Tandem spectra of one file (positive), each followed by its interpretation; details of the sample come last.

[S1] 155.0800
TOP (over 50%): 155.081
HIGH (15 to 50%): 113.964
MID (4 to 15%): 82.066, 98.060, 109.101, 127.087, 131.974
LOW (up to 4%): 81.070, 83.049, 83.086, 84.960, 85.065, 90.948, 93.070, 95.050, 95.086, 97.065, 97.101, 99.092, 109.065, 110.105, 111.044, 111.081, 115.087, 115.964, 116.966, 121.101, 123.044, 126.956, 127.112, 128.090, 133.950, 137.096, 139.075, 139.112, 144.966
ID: Small ions: 115.087 C5H11N2O+, 111.081 C7H11O+, 109.065 C7H9O+, 99.092 C5H11N2+, 98.060 C5H8NO+, 97.065 C6H9O+, 95.050 C6H7O+. Elutes at 1.8 min.

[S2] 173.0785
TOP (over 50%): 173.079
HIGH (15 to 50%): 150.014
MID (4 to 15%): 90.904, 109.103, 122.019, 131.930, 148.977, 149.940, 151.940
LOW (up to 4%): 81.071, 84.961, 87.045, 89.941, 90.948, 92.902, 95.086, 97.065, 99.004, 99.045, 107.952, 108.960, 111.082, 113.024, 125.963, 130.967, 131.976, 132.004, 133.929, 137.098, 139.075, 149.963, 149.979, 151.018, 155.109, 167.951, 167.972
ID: Ion formula probably C6H14NaO4+. The call may need more than this one scan. Elutes at 1.8 min.

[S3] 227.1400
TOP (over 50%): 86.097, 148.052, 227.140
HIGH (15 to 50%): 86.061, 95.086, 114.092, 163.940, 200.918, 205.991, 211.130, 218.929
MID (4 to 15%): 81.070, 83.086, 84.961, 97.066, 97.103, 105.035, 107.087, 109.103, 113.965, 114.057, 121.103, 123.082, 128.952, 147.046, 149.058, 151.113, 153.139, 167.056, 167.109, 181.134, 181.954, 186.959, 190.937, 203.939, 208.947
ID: Ion formula probably C11H19N2O3+. Elutes at 1.8 min.

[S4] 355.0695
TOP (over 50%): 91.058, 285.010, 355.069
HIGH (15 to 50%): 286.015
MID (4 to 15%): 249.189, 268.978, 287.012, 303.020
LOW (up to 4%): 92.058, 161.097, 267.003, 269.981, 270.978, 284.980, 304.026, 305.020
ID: Likely siloxane background ion. Elutes at 1.9 min.

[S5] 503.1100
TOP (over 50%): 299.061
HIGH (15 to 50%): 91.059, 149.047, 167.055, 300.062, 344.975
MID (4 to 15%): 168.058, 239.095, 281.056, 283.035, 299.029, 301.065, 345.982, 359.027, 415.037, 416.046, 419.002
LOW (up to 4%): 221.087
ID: Likely siloxane background ion. Elutes at 1.9 min.

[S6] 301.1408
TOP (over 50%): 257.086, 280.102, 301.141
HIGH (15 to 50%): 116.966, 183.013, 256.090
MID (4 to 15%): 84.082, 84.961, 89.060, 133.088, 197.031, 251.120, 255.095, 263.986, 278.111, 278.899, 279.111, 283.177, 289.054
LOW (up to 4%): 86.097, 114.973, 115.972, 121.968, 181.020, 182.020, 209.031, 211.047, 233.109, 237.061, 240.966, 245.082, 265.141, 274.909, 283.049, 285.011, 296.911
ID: Composition C16H22NaO4+; not identified further. Another ion of the same compound would help confirm this. Some main peaks are unassigned, so the spectrum may be mixed. Elutes at 1.9 min.

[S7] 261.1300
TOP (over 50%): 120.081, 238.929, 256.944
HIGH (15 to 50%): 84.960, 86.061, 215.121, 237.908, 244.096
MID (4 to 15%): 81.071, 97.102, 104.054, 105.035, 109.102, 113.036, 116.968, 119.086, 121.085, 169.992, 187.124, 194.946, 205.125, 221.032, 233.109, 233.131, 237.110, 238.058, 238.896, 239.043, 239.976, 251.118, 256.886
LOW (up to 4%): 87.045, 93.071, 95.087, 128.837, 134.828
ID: No confident match or formula. Elutes at 1.8 min.

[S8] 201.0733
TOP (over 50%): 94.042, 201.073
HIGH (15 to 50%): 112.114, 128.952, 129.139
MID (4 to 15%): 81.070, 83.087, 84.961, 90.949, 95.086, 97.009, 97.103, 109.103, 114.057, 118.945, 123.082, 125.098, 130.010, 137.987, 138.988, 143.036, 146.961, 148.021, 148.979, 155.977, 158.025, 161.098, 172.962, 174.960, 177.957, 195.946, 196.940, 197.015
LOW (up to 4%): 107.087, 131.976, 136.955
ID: Unknown. Elutes at 1.9 min.

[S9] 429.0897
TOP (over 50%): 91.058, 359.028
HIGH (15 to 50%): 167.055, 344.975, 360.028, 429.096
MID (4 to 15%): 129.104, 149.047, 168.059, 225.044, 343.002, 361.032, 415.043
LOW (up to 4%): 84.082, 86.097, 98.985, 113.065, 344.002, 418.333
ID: Likely siloxane background ion. Elutes at 1.8 min.

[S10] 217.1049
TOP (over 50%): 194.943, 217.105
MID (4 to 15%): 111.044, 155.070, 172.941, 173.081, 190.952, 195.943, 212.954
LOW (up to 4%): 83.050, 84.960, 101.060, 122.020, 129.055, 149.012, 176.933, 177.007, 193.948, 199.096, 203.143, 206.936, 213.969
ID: Likely inorganic or metal-containing ion. A better scan would help confirm this. Elutes at 1.9 min.

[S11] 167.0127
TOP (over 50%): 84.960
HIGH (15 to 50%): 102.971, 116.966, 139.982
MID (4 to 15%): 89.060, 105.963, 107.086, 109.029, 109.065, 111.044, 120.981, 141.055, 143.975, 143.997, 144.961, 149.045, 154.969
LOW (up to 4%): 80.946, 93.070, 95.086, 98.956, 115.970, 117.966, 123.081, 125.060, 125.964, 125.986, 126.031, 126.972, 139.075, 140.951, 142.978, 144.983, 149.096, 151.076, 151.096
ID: Likely inorganic or metal-containing ion. Elutes at 1.9 min.

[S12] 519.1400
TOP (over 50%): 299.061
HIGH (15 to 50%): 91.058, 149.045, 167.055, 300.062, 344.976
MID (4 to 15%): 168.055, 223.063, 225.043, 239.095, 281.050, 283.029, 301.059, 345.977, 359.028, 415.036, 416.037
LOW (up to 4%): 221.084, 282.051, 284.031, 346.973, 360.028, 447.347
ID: Likely siloxane background ion. Elutes at 1.9 min.

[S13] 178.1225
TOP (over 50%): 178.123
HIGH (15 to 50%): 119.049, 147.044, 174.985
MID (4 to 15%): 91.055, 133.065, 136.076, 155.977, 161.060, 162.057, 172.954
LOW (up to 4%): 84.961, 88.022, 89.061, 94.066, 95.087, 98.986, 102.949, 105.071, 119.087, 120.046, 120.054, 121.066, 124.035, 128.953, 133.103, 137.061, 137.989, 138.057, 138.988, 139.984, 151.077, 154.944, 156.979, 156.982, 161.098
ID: Composition C11H16NO+; not identified further. Elutes at 1.9 min.

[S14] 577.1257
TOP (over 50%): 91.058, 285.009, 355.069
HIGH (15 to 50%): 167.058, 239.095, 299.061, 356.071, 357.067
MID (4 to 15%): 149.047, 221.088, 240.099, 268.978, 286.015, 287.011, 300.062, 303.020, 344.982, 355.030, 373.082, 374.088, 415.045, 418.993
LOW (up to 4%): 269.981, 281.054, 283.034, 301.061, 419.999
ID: Likely siloxane background ion. Elutes at 1.8 min.

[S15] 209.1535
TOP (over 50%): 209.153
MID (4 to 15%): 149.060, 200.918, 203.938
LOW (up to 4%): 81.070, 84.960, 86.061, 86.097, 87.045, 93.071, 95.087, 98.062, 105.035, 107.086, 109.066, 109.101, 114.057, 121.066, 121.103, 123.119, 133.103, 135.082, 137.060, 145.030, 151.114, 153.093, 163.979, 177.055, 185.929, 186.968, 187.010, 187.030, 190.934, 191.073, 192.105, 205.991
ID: Small ions: 109.101 C8H13+, 107.086 C8H11+, 86.097 C5H12N+, 81.070 C6H9+. Elutes at 1.9 min.

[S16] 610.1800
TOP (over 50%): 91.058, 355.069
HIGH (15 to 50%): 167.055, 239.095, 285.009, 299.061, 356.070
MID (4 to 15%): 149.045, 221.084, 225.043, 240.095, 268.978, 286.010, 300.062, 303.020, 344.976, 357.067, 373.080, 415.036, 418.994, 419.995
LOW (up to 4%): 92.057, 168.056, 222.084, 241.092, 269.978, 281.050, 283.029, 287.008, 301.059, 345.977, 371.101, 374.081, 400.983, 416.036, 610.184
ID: Likely siloxane background ion. Elutes at 1.9 min.

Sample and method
Instrument: Q Exactive
Run type: blank
Dataset: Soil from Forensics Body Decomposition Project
Keywords: Corpse, Swab, Decomposition
